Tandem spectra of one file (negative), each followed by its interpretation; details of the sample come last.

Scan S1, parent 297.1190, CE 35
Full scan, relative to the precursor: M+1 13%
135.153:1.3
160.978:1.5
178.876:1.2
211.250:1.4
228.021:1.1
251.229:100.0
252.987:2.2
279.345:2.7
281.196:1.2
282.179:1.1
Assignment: Ion formula probably C11H21O9-. This scan alone may not settle the call. Much of the strong signal is not assigned to this ion. Observed at 24.7 min.

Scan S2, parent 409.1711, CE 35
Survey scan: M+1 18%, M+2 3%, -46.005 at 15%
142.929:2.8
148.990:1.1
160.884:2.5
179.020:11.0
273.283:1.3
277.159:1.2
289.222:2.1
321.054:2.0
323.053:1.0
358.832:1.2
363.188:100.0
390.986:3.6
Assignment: Ion formula probably C17H29O11-. This scan alone may not settle the call. Much of the strong signal is not assigned to this ion. Observed at 24.6 min.

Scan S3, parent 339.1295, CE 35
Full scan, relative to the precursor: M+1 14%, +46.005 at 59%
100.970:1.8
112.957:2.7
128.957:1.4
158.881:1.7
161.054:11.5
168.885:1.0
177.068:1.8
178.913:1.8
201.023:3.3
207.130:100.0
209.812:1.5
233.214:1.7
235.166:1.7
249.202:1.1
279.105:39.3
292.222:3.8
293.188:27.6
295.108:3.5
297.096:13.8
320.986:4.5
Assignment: Ion formula C13H23O10-; adduct and structure open. This scan alone may not settle the call. Much of the strong signal is not assigned to this ion. Observed at 25.2 min.

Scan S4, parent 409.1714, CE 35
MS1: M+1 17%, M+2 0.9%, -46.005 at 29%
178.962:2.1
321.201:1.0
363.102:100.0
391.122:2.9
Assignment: Ion formula probably C17H29O11-. This scan alone may not settle the call. Much of the strong signal is not assigned to this ion. Observed at 26.1 min.

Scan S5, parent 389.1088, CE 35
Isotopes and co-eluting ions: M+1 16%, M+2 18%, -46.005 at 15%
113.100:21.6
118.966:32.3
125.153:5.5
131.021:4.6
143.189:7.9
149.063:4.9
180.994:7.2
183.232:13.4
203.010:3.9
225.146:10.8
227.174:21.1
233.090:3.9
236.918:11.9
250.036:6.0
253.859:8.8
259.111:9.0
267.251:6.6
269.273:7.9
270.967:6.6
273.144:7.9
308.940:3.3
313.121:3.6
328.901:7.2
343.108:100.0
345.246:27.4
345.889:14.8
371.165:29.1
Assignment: Ion formula probably C16H21O11-. Much of the strong signal is not assigned to this ion. Observed at 25.2 min.

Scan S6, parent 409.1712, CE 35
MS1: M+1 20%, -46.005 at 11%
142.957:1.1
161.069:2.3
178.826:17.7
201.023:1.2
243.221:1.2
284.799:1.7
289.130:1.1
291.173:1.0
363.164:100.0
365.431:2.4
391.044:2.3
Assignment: Ion formula C17H29O11-; adduct and structure open. This scan alone may not settle the call. Observed at 24.5 min.

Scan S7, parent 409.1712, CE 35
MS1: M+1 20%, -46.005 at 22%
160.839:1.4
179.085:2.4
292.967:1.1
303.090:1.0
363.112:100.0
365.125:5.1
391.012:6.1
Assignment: Ion formula probably C17H29O11-. This scan alone may not settle the call. Much of the strong signal is not assigned to this ion. Observed at 25.4 min.

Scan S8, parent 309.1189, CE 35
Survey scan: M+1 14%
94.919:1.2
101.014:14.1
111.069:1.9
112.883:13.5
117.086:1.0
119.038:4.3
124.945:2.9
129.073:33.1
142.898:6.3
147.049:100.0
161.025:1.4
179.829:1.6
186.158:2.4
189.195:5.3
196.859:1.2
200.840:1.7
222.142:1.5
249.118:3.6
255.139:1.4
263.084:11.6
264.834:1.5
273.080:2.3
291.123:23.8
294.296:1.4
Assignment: Ion formula probably C12H21O9-. This scan alone may not settle the call. Much of the strong signal is not assigned to this ion. Observed at 24.9 min.

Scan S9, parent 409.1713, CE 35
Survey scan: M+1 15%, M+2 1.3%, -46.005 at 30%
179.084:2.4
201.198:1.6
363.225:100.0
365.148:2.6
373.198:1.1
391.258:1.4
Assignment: Ion formula C17H29O11-; adduct and structure open. This ion alone may not settle the call. Much of the strong signal is not assigned to this ion. Observed at 26.0 min.

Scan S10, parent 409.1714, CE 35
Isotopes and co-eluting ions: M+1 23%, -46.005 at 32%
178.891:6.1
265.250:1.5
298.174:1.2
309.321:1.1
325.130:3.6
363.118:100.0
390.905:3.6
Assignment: Ion formula probably C17H29O11-. This scan alone may not settle the call. Much of the strong signal is not assigned to this ion. Observed at 25.5 min.

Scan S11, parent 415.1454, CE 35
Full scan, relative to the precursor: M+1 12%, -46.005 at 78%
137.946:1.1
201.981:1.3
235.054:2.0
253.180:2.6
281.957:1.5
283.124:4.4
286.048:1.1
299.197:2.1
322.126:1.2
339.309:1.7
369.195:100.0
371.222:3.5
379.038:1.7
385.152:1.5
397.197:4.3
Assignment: Ion formula probably C15H27O13-. This ion alone may not settle the call. Much of the strong signal is not assigned to this ion. Observed at 25.5 min.

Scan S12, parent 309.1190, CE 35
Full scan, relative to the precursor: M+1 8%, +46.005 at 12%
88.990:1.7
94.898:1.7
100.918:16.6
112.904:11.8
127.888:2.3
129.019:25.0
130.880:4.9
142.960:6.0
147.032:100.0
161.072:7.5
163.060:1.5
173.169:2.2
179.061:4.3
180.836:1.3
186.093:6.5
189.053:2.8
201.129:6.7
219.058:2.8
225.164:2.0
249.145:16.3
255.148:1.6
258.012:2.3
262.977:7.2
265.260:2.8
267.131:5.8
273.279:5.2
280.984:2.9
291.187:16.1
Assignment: Ion formula probably C12H21O9-. This scan alone may not settle the call. Much of the strong signal is not assigned to this ion. Observed at 25.3 min.

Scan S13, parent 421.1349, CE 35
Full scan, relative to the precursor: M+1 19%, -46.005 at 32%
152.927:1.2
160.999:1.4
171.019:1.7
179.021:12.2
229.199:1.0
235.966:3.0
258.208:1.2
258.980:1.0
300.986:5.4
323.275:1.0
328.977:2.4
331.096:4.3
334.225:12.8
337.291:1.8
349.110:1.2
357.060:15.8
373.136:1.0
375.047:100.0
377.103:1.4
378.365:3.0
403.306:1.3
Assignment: Ion formula C17H25O12-; adduct and structure open. This scan alone may not settle the call. Much of the strong signal is not assigned to this ion. Observed at 25.7 min.

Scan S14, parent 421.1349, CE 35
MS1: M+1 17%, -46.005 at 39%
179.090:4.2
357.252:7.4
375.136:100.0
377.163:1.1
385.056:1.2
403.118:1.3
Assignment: Ion formula C17H25O12-; adduct and structure open. Observed at 26.1 min.

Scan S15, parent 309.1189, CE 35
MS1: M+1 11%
88.894:3.3
98.995:1.8
101.006:14.5
112.921:6.3
118.995:5.5
129.135:29.9
131.129:2.1
145.027:3.0
147.046:100.0 "C9H7O2-"
159.163:1.2
160.927:3.4
180.189:1.4
186.101:6.6
188.968:2.9
249.250:4.3
255.059:1.6
263.039:6.6
273.213:4.5
281.162:3.6
291.149:23.1
294.023:1.1
Assignment: Ion formula probably C12H21O9-. This scan alone may not settle the call. Observed at 24.9 min.

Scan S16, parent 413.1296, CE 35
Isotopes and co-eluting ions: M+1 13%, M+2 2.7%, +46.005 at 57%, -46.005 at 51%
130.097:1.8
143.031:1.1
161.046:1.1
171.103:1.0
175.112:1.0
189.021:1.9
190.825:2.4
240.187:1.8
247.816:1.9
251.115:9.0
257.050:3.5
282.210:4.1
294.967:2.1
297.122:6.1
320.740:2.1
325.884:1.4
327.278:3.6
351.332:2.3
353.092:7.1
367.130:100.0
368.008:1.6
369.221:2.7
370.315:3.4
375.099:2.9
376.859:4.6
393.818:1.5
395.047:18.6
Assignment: Ion formula probably C15H25O13-. Observed at 24.6 min.

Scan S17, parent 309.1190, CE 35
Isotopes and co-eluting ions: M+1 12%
88.888:2.0
101.084:16.7
111.048:2.5
112.947:10.3
129.038:26.8
131.088:1.4
143.035:3.7
147.082:100.0 "C10H11O-"
148.963:1.4
159.078:1.1
160.868:8.9
178.964:7.4
180.092:1.9
186.072:6.1
201.143:2.8
205.146:1.7
211.091:1.7
237.051:2.0
247.093:1.4
249.135:16.7
255.158:1.8
263.129:4.7
264.949:3.4
273.064:4.7
280.965:1.6
291.198:34.2
Assignment: Ion formula probably C12H21O9-. This ion alone may not settle the call. Observed at 25.3 min.

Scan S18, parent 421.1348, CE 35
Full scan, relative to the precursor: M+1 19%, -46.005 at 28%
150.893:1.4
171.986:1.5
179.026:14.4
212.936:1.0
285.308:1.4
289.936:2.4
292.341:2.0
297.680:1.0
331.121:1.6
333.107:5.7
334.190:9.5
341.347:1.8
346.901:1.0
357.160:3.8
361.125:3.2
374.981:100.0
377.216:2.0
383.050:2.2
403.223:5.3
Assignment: Ion formula C17H25O12-; adduct and structure open. This scan alone may not settle the call. Much of the strong signal is not assigned to this ion. Observed at 25.7 min.

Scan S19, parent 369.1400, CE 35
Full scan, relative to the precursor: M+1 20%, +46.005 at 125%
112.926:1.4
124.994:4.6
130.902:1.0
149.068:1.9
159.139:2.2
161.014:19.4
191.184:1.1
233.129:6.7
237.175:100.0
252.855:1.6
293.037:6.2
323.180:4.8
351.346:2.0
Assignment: Ion formula probably C14H25O11-. This scan alone may not settle the call. Much of the strong signal is not assigned to this ion. Observed at 25.4 min.

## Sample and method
Listed for the study as a whole: Petroselinum crispum, blank sample
MS platform: LTQ-FT (Thermo Fisher Scientific)
Sample: organism: Petroselinum crispum; cultivar: Paramount; treatment: greenhouse grown, 34S labeled; tissue: shoot
Study: LC-MS analysis of parsley
Accession: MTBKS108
